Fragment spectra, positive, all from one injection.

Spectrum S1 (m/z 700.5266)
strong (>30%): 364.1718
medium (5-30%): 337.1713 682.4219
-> Tentative composition C39H75NO7P+. This scan alone may not settle the call. Retention 20.4 min.

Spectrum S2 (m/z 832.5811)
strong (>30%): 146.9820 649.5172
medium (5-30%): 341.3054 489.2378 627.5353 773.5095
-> Tentatively the lipid PC 38:4 (C46H84NO8P, [M+Na]+). Confidence 0.50. Retention 20.7 min.
Peak assignments: m/z 146.9820 C2H5NaO4P+ | m/z 341.3054 C21H41O3+ | m/z 489.2378 C25H39NaO6P+ | m/z 627.5353 C41H71O4+ | m/z 773.5095 C43H75NaO8P+

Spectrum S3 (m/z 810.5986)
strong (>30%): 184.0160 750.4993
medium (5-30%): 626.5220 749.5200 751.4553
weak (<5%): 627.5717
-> Tentative composition C46H85NO8P+. This scan alone may not settle the call. Some main peaks are unassigned, so the spectrum may be mixed. Retention 20.9 min.

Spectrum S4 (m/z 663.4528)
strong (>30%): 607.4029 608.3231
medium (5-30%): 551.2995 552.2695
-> Composition C42H64O4P+; not identified further. This scan alone may not settle the call. Some main peaks are unassigned, so the spectrum may be mixed. Retention 20.9 min.

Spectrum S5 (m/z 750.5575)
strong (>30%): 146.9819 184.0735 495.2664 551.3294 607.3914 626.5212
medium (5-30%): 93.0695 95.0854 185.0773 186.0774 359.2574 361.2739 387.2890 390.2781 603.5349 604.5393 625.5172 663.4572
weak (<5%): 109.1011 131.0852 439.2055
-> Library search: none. No formula scored well. Fragments with one fitting formula: 95.0854 C7H11+, 93.0695 C7H9+. Retention 21.1 min.

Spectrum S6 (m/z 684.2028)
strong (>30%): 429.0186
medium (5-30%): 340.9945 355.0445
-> Likely siloxane background ion. This scan alone may not settle the call. Confidence 0.93. Retention 21.5 min.

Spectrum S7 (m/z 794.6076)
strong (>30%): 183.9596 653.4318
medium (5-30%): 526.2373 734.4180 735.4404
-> Tentative composition C46H85NO7P+. This scan alone may not settle the call. Some main peaks are unassigned, so the spectrum may be mixed. Retention 21.6 min.

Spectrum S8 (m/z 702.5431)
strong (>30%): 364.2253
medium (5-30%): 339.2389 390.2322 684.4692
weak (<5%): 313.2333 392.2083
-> Ion C39H77NO7P+, likely [M+H]+ of C39H76NO7P; structure open. This scan alone may not settle the call. Confidence 0.74. Retention 21.7 min.
Peak assignments: m/z 364.2253 C17H35NO5P+

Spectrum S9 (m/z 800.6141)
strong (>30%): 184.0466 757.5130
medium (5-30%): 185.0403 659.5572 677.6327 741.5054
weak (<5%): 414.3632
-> Tentative composition C45H87NO8P+. This scan alone may not settle the call. Retention 21.9 min.

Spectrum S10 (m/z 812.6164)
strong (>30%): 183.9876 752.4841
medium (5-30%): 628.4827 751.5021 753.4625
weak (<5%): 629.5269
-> Tentative composition C46H87NO8P+. Some main peaks are unassigned, so the spectrum may be mixed. Retention 22.0 min.

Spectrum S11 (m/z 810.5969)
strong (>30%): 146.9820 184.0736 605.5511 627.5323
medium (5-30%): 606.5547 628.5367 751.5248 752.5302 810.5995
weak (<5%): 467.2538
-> Composition C44H86NNaO8P+; not identified further. This scan alone may not settle the call. Confidence 0.92. Retention 22.0 min.
Peak assignments: m/z 146.9820 C2H5NaO4P+ | m/z 467.2538 C23H41NaO6P+ | m/z 605.5511 C39H73O4+ | m/z 627.5323 C39H72NaO4+ | m/z 751.5248 C41H77NaO8P+ | m/z 810.5995 C44H86NNaO8P+ precursor

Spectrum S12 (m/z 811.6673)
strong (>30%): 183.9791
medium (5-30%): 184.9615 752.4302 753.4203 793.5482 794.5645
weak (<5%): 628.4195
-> Ion C47H92N2O6P+, likely [M+H]+ of C47H91N2O6P; structure open. This scan alone may not settle the call. Confidence 0.75. Retention 22.1 min.

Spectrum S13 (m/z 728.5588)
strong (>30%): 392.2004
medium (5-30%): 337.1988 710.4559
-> Composition C41H79NO7P+; not identified further. This scan alone may not settle the call. Retention 22.1 min.

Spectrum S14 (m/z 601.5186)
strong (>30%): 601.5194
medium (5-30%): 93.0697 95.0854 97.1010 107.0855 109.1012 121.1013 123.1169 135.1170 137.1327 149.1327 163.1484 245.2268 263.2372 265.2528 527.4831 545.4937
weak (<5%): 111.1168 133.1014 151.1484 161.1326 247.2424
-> Tentative composition C39H69O4+. Confidence 0.85. Retention 22.3 min.
Peak assignments: m/z 93.0697 C7H9+ | m/z 95.0854 C7H11+ | m/z 97.1010 C7H13+ | m/z 107.0855 C8H11+ | m/z 109.1012 C8H13+ | m/z 111.1168 C8H15+ | m/z 121.1013 C9H13+ | m/z 123.1169 C9H15+ | m/z 133.1014 C10H13+ | m/z 135.1170 C10H15+ | m/z 137.1327 C10H17+ | m/z 149.1327 C11H17+ | m/z 151.1484 C11H19+ | m/z 161.1326 C12H17+ | m/z 163.1484 C12H19+ | m/z 245.2268 C18H29+ | m/z 247.2424 C18H31+ | m/z 263.2372 C18H31O+ | m/z 265.2528 C18H33O+ | m/z 527.4831 C36H63O2+ | m/z 545.4937 C36H65O3+ | m/z 601.5194 C39H69O4+ precursor

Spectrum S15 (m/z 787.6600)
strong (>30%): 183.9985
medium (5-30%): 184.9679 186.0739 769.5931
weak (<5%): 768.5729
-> Tentative composition C45H90N2O6P+. The selected precursor is its M+2 isotope peak. Retention 22.4 min.

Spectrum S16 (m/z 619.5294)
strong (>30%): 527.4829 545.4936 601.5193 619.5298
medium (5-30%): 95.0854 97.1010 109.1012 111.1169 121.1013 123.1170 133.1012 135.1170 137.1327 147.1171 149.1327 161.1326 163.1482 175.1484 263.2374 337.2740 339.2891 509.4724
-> Ion C39H71O5+, likely [M+H]+ of C39H70O5; structure open. Confidence 0.85. Retention 22.4 min.
Peak assignments: m/z 95.0854 C7H11+ | m/z 97.1010 C7H13+ | m/z 109.1012 C8H13+ | m/z 111.1169 C8H15+ | m/z 121.1013 C9H13+ | m/z 123.1170 C9H15+ | m/z 133.1012 C10H13+ | m/z 135.1170 C10H15+ | m/z 137.1327 C10H17+ | m/z 147.1171 C11H15+ | m/z 149.1327 C11H17+ | m/z 161.1326 C12H17+ | m/z 163.1482 C12H19+ | m/z 175.1484 C13H19+ | m/z 263.2374 C18H31O+ | m/z 337.2740 C21H37O3+ | m/z 339.2891 C21H39O3+ | m/z 509.4724 C36H61O+ | m/z 527.4829 C36H63O2+ | m/z 545.4936 C36H65O3+ | m/z 601.5193 C39H69O4+ | m/z 619.5298 C39H71O5+ precursor

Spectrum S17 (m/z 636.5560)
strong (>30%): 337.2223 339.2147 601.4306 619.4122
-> Tentative composition C39H74NO5+. This scan alone may not settle the call. Some main peaks are unassigned, so the spectrum may be mixed. Retention 22.5 min.

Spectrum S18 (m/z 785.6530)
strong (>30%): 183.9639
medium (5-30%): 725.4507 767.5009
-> Tentative composition C45H90N2O6P+. This scan alone may not settle the call. Some main peaks are unassigned, so the spectrum may be mixed. Retention 22.5 min.

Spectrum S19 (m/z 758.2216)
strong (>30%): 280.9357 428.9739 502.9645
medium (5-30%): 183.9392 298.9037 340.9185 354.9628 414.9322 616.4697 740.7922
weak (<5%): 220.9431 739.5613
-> Likely siloxane background ion. This scan alone may not settle the call. Confidence 0.93. Retention 22.6 min.

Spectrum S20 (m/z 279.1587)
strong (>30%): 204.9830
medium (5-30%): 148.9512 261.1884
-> Composition C16H23O4+; not identified further. This scan alone may not settle the call. Some main peaks are unassigned, so the spectrum may be mixed. Retention 22.6 min.

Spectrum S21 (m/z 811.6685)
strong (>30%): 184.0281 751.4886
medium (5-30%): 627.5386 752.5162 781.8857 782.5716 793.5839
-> Tentatively the lipid SM 42:3;O2 (C47H91N2O6P, [M+H]+). This scan alone may not settle the call. Confidence 0.67. Retention 22.7 min.
Peak assignments: m/z 184.0281 C8H9O3P+•

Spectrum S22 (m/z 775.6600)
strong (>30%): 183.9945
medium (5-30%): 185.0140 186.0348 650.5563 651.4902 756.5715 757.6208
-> Tentative composition C44H90N2O6P+. The selected precursor is its M+2 isotope peak. Retention 22.7 min.

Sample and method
Species: Homo sapiens
Mass spectrometer: LTQ Velos ETD
Method: LC-MS/MS lipidomics, positive mode
Clinical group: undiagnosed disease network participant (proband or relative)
Material: blood plasma
Title: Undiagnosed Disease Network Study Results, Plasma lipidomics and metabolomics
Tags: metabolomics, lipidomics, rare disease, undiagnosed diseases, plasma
